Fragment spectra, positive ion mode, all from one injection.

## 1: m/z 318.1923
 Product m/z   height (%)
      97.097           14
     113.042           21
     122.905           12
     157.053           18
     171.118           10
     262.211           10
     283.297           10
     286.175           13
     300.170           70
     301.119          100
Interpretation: Ion formula probably C15H28NO6+. A better scan would help confirm this. It comes off at 6.7 min.

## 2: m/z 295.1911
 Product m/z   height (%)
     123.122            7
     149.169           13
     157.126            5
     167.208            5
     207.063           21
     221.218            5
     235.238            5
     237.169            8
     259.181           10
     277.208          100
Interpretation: Ion formula C17H27O4+; adduct and structure open. A better scan would help confirm this. Some main peaks are unassigned, so the spectrum may be mixed. It comes off at 6.8 min.

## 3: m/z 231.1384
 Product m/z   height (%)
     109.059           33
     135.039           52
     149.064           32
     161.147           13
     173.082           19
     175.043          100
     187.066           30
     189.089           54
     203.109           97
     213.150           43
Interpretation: Ion formula probably C15H19O2+. Some main peaks are unassigned, so the spectrum may be mixed. It comes off at 6.9 min.

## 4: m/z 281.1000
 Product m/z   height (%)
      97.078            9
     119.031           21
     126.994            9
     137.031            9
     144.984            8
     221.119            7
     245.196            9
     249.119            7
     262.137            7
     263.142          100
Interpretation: Ion formula C14H17O6+; adduct and structure open. A better scan would help confirm this. Some main peaks are unassigned, so the spectrum may be mixed. It comes off at 6.9 min.

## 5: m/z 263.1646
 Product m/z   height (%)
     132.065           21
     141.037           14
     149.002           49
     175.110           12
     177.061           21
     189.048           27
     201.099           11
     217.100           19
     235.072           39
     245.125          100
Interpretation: Ion formula C16H23O3+; adduct and structure open. A better scan would help confirm this. Some main peaks are unassigned, so the spectrum may be mixed. It comes off at 6.9 min.

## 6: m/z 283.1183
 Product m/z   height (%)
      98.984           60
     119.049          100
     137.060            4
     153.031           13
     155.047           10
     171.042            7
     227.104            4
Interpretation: Fragment formulas: 137.060 C8H9O2+, 119.049 C8H7O+. Likely formula C14H18O6 ([M+H]+, ion C14H19O6+). Estimated probability 0.81. It comes off at 7.0 min.
Chance of each structure for C14H20O7 [M+H-H2O]+: Cc1ccc(C(=O)OCC(O)C(O)C(O)C(O)CO)cc1, p=0.11; Cc1ccccc1C(=O)OCC(O)C(O)C(O)C(O)CO, p=0.03; something else, p=0.86

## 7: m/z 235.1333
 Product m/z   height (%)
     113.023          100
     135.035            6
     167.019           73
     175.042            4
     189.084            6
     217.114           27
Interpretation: Ion formula probably C14H19O3+. Estimated probability 0.76. It comes off at 7.0 min.

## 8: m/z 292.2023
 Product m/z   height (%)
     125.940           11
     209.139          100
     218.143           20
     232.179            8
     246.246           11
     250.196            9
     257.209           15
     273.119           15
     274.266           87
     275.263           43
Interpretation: Ion formula probably C16H26N3O2+. A better scan would help confirm this. It comes off at 7.4 min.

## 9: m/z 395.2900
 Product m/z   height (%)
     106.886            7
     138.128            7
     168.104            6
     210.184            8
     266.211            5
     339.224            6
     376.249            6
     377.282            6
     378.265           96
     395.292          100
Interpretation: Ion formula probably C23H35N6+. A better scan would help confirm this. Estimated probability 0.74. It comes off at 7.4 min.

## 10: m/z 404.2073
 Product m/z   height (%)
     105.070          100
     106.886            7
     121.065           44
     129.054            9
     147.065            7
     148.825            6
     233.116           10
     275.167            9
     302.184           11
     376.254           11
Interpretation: Likely formula C22H26O6 ([M+NH4]+, ion C22H30NO6+). Estimated probability 0.86. It comes off at 7.4 min.
Chance of each structure for C22H26O6 [M+NH4]+: Cc1ccc(C2OC3COC(c4ccc(C)cc4)OC3C(C(O)CO)O2)cc1, p=0.33; Cc1ccccc1C1OC2COC(c3ccccc3C)OC2C(C(O)CO)O1, p=0.08; Cc1ccc(C2OCC(C(O)C(O)C3COC(c4ccc(C)cc4)O3)O2)cc1, p=0.08; Cc1ccc(C2OCC(C3OC(c4ccc(C)cc4)OC3C(O)CO)O2)cc1, p=0.05; something else, p=0.46

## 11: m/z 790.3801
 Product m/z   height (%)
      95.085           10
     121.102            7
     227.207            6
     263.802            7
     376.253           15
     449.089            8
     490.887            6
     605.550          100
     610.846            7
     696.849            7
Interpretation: Ion formula probably C44H56NO12+. Another ion of the same compound would help confirm this. Some main peaks are unassigned, so the spectrum may be mixed. It comes off at 7.5 min.

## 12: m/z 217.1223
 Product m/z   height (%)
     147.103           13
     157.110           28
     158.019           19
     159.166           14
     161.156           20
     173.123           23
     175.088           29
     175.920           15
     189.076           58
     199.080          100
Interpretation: Ion formula C14H17O2+; adduct and structure open. A better scan would help confirm this. Some main peaks are unassigned, so the spectrum may be mixed. It comes off at 7.6 min.

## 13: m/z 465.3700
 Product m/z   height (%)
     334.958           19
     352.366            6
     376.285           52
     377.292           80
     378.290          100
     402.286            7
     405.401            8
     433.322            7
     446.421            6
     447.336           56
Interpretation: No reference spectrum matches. Tentative formulas, best first: C27H49N2O4+ (54% of fragment height). It comes off at 7.9 min.

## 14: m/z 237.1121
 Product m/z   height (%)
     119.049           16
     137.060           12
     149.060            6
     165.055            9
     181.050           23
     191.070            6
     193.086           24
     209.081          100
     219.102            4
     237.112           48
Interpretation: Assigned ions: 209.081 C11H13O4+, 193.086 C11H13O3+, 181.050 C9H9O4+, 119.049 C8H7O+. Likely formula C13H16O4 ([M+H]+, ion C13H17O4+). Estimated probability 0.76. It comes off at 7.9 min.

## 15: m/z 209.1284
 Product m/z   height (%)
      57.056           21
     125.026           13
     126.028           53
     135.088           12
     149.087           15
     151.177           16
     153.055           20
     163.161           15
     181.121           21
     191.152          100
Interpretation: Ion formula probably C11H17N2O2+. Some main peaks are unassigned, so the spectrum may be mixed. It comes off at 7.9 min.

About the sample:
Organism: Homo sapiens
Acquired on: LTQ Orbitrap Velos
Run details: material: primary lung fibroblasts; time: 36 h; treatment: mock infection (control); method: lipidomics LC-MS/MS, HSST3 column, positive mode
Data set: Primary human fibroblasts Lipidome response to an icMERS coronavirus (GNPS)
